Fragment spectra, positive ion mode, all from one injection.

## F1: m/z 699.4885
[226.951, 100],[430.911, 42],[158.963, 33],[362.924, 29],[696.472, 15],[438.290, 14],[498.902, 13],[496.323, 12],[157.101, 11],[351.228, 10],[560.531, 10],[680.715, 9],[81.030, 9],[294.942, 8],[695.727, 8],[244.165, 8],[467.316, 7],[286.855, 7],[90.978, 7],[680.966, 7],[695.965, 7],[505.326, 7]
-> Low-mass fragments fit 157.101 C12H13+. Elutes at 10.5 min.

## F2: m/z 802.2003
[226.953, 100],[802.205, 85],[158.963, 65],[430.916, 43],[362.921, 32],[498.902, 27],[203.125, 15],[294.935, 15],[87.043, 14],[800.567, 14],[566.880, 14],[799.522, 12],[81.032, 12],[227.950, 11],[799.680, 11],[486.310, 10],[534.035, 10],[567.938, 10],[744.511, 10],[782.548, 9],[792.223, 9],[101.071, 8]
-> Low-mass fragments fit 101.071 C4H9N2O+. Elutes at 10.0 min.

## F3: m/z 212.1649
[130.087, 100] <C6H12NO2+ (C6H10 lost)>,[212.163, 59] <C12H22NO2+ precursor>,[83.088, 9],[131.091, 5],[170.204, 5],[102.077, 4],[130.056, 3]
-> C12H22NO2+; most likely C12H21NO2 as [M+H]+. No structure assigned. Estimated probability 0.86. Elutes at 10.6 min.
Structure candidates for C12H21NO2 [M+H]+, most likely first: N,N-bis(oxiran-2-ylmethyl)cyclohexanamine, C1CCC(N(CC2CO2)CC2CO2)CC1 (0.14); 1-cyclohexylpiperidine-4-carboxylic acid, O=C(O)C1CCN(C2CCCCC2)CC1 (0.05); not listed (0.81)

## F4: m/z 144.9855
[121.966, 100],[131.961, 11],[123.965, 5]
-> Best ion formula, uncertain: C5H2N2NaS+. Much of the strong signal is not assigned to this ion. Elutes at 10.1 min.

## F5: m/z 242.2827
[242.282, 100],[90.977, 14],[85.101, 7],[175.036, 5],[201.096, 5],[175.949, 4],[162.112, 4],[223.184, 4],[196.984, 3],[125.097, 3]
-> Ion formula C16H36N+; adduct and structure open. A better scan would help confirm this. Elutes at 10.2 min.

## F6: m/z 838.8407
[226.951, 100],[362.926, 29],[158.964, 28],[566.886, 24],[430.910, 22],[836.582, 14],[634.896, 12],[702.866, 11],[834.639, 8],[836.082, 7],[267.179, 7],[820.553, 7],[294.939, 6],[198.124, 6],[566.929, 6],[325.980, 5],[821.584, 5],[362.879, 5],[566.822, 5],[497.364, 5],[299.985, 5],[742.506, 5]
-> Reads as salt cluster ion (C12H8O20F6Na11+). A better scan would help confirm this. Estimated probability 0.74. Elutes at 9.9 min.

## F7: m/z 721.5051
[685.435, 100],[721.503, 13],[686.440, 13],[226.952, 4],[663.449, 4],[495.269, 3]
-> Best ion formula, uncertain: C44H70N2O4P+. Another ion of the same compound would help confirm this. Much of the strong signal is not assigned to this ion. Elutes at 10.3 min.

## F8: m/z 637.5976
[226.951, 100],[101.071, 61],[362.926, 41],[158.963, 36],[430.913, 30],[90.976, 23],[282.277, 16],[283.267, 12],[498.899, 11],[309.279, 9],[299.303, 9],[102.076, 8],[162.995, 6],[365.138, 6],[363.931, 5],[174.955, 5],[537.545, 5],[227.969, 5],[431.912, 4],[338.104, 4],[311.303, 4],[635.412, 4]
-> Likely inorganic or metal-containing ion. Estimated probability 0.80. Elutes at 10.5 min.

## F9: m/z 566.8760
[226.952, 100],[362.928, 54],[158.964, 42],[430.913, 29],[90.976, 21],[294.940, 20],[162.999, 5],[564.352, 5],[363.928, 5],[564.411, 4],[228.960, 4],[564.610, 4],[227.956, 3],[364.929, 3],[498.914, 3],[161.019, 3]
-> Likely inorganic or metal-containing ion. Estimated probability 0.80. Elutes at 10.5 min.

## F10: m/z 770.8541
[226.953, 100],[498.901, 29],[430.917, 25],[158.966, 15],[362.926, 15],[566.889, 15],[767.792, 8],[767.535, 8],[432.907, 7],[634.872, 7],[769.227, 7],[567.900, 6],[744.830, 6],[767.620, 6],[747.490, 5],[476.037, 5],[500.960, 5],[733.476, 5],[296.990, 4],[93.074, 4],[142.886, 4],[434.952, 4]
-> Reads as salt cluster ion (C11H7O18F6Na10+). A better scan would help confirm this. Estimated probability 0.70. Elutes at 10.4 min.

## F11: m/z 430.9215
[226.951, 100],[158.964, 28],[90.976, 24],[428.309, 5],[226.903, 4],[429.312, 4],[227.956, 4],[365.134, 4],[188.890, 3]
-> Likely inorganic or metal-containing ion. Estimated probability 0.80. Elutes at 10.4 min.

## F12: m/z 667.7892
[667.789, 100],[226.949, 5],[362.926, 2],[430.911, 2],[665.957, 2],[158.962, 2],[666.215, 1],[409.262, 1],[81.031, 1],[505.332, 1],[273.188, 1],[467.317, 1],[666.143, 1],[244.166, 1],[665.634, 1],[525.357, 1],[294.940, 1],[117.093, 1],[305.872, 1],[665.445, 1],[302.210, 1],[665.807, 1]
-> Likely inorganic or metal-containing ion. A better scan would help confirm this. Estimated probability 0.78. Elutes at 10.0 min.

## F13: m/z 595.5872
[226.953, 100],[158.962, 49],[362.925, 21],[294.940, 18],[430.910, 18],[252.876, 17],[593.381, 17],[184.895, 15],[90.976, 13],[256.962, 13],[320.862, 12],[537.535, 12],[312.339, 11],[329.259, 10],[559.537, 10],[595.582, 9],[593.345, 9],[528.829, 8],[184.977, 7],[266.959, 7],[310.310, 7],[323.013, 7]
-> Likely inorganic or metal-containing ion. Estimated probability 0.65. Elutes at 10.4 min.

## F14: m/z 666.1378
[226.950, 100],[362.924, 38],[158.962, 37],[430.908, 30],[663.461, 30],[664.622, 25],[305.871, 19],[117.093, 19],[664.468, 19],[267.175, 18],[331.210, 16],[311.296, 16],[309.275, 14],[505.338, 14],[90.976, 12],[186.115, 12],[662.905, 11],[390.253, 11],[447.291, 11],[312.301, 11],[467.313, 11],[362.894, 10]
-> Likely inorganic or metal-containing ion. A better scan would help confirm this. Estimated probability 0.78. Elutes at 10.0 min.

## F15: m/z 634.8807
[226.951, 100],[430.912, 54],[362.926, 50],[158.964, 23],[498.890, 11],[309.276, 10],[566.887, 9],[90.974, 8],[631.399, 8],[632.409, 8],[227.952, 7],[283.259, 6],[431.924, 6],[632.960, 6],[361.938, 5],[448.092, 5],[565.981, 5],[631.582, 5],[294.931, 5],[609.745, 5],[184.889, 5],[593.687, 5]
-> Likely inorganic or metal-containing ion. Estimated probability 0.80. Elutes at 10.0 min.

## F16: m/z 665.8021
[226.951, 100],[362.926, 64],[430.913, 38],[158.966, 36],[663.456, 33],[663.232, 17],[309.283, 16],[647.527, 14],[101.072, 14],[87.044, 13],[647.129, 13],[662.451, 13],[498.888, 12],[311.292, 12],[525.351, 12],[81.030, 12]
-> Likely inorganic or metal-containing ion. Estimated probability 0.80. Elutes at 9.9 min.

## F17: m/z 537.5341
[282.279, 100] <C18H36NO+>,[537.536, 49] <C34H69N2O2+ precursor>,[283.281, 22],[299.304, 20] <C18H39N2O+>,[281.298, 15],[300.314, 6]
-> [M+H]+ of C34H68N2O2; a weak lead is N-[2-(hexadecanoylamino)ethyl]hexadecanamide, CCCCCCCCCCCCCCCC(=O)NCCNC(=O)CCCCCCCCCCCCCCC or something close to it. Likely class: Fatty Acyls. Estimated probability 0.67. Elutes at 10.4 min.
Structure candidates for C34H68N2O2 [M+H]+, most likely first: N-[2-(hexadecanoylamino)ethyl]hexadecanamide, CCCCCCCCCCCCCCCC(=O)NCCNC(=O)CCCCCCCCCCCCCCC (0.67); not listed (0.33)

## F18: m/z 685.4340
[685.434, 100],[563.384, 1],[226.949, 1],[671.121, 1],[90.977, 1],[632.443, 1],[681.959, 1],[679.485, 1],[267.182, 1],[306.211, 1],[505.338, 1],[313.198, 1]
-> Ion formula C42H63NaO4P+; adduct and structure open. Another ion of the same compound would help confirm this. Elutes at 10.2 min.

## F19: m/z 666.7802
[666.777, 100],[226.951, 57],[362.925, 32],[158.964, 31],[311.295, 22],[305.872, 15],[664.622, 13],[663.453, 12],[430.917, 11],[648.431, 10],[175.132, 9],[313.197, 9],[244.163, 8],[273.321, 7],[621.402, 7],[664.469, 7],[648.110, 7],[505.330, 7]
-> Likely inorganic or metal-containing ion. A better scan would help confirm this. Estimated probability 0.71. Elutes at 9.9 min.

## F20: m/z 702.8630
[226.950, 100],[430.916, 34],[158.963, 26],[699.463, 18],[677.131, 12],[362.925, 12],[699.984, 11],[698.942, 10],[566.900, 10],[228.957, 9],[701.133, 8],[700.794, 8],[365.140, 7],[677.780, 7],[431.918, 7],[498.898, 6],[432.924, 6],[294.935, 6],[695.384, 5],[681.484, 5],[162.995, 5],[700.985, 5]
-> Reads as salt cluster ion (C10H6O16F6Na9+). A better scan would help confirm this. Estimated probability 0.89. Elutes at 10.1 min.

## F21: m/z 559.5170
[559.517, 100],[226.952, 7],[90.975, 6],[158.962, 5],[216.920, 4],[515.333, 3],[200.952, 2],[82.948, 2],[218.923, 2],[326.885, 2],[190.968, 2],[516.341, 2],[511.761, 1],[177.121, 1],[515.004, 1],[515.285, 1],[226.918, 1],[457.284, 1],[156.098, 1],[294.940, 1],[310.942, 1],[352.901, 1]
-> Best ion formula, uncertain: C34H68N2NaO2+. Another ion of the same compound would help confirm this. Elutes at 10.4 min.

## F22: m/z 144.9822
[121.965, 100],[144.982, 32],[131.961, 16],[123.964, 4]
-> Likely inorganic or metal-containing ion. Estimated probability 0.80. Elutes at 10.1 min.

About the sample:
Organism: Homo sapiens
MS platform: maXis
Study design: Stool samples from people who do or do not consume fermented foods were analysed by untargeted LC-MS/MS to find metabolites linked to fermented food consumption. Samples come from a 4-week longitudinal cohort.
Sample metadata: material: feces
Title: Danone fermentation study
MassIVE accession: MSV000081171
